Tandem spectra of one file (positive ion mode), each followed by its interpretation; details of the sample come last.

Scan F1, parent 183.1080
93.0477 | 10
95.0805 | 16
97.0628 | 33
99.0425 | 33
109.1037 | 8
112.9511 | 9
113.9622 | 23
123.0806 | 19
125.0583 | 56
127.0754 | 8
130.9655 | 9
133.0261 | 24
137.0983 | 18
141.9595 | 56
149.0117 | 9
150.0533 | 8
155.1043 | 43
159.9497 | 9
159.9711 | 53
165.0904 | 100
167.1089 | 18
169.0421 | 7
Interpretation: No annotation. Retention time: 1.3 min.

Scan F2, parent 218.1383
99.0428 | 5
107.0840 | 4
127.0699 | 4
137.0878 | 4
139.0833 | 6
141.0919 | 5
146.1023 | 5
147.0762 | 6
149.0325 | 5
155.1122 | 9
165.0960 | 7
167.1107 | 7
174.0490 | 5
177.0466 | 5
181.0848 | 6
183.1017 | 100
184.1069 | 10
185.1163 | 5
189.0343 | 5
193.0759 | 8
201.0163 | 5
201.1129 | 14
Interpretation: Ion C10H20NO4+, likely [M+NH4]+ of C10H16O4; structure open. This scan alone may not settle the call. (p = 0.92). Retention time: 1.3 min.
Peaks:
  183.1017: C10H15O3+ loss of H2O + NH3
Possible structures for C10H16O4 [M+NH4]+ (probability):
  0.06 6,9-dioxo-decanoic acid, CC(=O)CCC(=O)CCCCC(=O)O
  0.04 2-[1-(carboxymethyl)cyclohexyl]acetic acid, O=C(O)CC1(CC(=O)O)CCCCC1
  0.03 CC12CCC3(C)C(C)(OOC3(C)O1)O2
  0.87 none of these

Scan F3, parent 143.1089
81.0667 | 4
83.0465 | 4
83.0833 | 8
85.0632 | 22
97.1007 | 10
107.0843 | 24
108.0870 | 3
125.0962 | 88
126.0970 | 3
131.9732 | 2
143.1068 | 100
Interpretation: No confident match or formula. Retention time: 0.9 min.

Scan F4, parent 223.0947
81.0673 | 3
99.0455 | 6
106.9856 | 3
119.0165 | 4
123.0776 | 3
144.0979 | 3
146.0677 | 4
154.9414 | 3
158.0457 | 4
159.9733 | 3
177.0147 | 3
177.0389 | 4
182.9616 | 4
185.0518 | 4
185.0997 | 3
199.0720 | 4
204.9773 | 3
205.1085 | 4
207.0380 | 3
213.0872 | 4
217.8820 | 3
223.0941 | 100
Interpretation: Ion formula probably C10H16NaO4+. This scan alone may not settle the call. Retention time: 1.1 min.

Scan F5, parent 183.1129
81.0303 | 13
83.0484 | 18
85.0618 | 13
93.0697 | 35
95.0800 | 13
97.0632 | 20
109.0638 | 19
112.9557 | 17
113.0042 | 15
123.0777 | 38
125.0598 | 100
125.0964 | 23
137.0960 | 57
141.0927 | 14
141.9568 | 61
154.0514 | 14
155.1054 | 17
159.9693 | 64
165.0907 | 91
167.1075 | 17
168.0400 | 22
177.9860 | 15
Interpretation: Ion C9H15N2O2+, likely [M+H]+ of C9H14N2O2; structure open. Retention time: 1.2 min.

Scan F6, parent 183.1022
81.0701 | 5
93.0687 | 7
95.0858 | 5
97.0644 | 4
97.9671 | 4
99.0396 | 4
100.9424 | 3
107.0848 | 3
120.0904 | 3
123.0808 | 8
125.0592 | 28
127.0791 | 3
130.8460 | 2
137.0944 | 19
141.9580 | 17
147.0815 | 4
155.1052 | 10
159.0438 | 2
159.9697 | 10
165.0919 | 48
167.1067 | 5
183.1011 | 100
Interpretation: Composition C10H15O3+; not identified further. This scan alone may not settle the call. Retention time: 1.4 min.

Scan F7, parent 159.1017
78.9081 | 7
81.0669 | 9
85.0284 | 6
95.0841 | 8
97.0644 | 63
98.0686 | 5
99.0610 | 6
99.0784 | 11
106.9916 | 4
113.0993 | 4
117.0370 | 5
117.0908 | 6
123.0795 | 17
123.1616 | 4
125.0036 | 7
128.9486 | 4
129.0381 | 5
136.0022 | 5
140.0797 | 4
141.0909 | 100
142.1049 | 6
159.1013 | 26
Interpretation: Ion C8H15O3+, likely [M+H]+ of C8H14O3; structure open. This scan alone may not settle the call. (p = 0.91). Retention time: 1.0 min.
Peaks:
  159.1013: C8H15O3+ (precursor)
  141.0909: C8H13O2+ loss of H2O
  123.0795: C8H11O+ loss of 2 H2O
  117.0908: C6H13O2+ loss of C2H2O
  97.0644: C6H9O+ loss of C2H6O2
  85.0284: C4H5O2+ loss of C4H10O

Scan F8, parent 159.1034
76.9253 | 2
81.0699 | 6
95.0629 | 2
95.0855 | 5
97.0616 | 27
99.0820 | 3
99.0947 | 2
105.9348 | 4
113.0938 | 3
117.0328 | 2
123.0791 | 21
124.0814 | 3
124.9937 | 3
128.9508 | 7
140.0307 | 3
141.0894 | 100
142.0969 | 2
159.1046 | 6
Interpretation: By mass alone: 95.0855 C7H11+, 81.0699 C6H9+. Retention time: 1.0 min.

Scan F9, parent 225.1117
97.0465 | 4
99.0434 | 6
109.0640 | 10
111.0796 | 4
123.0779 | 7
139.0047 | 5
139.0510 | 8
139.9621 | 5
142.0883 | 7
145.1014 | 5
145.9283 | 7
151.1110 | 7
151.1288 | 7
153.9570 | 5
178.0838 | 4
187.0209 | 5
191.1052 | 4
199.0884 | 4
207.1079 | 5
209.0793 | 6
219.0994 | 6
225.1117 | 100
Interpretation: Ion formula probably C12H17O4+. Retention time: 1.0 min.

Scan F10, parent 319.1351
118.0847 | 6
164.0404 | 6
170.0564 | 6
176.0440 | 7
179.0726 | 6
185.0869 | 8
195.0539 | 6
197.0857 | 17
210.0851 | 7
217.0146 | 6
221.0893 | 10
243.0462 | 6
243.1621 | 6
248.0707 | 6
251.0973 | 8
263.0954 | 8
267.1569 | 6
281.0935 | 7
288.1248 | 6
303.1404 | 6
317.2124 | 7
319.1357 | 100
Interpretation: Ion formula probably C12H24NaO8+. This scan alone may not settle the call. Retention time: 1.7 min.

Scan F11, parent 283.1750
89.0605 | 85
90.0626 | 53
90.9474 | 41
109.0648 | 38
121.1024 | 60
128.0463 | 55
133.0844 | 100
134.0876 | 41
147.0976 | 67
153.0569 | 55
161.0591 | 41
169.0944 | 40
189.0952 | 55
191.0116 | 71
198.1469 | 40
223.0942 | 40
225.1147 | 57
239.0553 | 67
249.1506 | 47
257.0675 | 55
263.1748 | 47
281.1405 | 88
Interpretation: Composition C12H27O7+; not identified further. This scan alone may not settle the call. Retention time: 1.4 min.

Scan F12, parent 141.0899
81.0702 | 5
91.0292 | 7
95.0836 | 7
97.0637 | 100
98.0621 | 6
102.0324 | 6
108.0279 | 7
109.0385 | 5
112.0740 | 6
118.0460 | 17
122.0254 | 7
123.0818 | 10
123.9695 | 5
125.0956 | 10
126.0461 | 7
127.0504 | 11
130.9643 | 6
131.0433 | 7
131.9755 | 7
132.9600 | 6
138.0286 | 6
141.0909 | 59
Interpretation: By mass alone: 81.0702 C6H9+. Retention time: 1.0 min.

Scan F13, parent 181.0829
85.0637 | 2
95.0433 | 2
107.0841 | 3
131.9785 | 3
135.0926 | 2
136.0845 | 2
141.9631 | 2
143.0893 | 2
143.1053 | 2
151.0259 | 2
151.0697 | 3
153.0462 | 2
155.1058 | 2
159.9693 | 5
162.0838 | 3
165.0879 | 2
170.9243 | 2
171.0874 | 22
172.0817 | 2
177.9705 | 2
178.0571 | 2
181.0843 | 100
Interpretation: Ion formula probably C8H14NaO3+. This scan alone may not settle the call. Retention time: 0.9 min.

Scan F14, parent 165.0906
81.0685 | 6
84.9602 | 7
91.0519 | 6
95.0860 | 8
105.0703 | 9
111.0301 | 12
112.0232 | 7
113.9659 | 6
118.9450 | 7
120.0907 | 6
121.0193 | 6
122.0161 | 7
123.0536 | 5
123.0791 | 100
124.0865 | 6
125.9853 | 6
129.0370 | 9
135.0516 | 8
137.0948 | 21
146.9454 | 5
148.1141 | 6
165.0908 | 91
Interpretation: Ion C10H13O2+, likely [M+H]+ of C10H12O2; structure open. Retention time: 1.2 min.

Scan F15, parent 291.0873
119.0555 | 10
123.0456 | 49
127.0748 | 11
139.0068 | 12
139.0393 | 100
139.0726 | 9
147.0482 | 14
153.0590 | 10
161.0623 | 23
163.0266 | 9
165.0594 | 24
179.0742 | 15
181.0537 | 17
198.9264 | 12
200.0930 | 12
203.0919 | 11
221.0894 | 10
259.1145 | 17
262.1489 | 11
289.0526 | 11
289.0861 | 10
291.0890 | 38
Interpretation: Ion formula probably C15H15O6+. Much of the strong signal is not assigned to this ion. Retention time: 1.1 min.

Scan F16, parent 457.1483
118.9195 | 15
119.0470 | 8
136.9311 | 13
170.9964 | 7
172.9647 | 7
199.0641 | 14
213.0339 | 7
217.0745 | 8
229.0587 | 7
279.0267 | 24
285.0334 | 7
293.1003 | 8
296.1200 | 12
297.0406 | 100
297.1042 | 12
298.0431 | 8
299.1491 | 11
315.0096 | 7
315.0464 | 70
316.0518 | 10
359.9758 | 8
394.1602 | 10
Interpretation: Ion formula probably C24H25O9+. This scan alone may not settle the call. Retention time: 0.9 min.

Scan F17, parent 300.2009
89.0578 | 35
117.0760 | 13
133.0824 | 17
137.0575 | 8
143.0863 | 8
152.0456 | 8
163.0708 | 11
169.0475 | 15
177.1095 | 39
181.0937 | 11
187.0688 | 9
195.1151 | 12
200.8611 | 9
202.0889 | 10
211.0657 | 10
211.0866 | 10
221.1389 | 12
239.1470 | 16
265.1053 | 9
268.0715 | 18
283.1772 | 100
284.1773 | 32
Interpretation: Ion formula probably C12H30NO7+. This scan alone may not settle the call. Retention time: 1.7 min.

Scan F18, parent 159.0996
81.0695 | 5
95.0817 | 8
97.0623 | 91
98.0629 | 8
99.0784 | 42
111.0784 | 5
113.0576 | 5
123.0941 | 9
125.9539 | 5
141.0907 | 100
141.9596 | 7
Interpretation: Neutral losses: C2H4O2 to 99.0784. By mass alone: 141.0907 C8H13O2+, 81.0695 C6H9+. Retention time: 0.9 min.

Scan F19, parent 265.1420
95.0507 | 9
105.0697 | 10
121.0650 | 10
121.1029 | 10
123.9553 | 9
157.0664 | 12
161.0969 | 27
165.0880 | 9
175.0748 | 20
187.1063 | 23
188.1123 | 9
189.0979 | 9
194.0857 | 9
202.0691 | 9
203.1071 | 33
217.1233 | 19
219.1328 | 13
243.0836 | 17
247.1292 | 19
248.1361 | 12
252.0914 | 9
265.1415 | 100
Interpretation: Ion formula probably C15H21O4+. This scan alone may not settle the call. Retention time: 1.6 min.

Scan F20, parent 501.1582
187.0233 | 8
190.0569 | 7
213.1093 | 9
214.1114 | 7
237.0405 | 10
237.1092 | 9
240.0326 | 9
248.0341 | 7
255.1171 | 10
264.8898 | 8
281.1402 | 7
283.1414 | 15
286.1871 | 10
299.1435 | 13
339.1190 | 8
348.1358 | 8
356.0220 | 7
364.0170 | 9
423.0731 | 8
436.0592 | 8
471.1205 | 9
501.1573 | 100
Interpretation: Ion formula probably C20H30NaO13+. This scan alone may not settle the call. Retention time: 1.5 min.

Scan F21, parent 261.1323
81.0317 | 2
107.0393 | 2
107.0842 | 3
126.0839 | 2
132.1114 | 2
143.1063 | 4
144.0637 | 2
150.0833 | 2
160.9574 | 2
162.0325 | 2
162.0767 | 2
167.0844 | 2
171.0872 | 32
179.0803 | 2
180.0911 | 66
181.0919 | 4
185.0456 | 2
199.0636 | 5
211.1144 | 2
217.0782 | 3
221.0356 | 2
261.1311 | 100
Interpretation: By mass alone: 171.0872 C6H11N4O2+, 143.1063 C8H15O2+. Retention time: 0.9 min.

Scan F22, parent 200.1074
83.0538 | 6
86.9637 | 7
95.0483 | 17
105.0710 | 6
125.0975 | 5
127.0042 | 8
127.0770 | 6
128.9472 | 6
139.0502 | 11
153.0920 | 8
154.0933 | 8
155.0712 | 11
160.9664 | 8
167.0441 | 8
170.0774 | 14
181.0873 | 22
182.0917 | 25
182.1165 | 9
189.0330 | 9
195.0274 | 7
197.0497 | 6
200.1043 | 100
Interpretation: Unassigned. Retention time: 1.1 min.
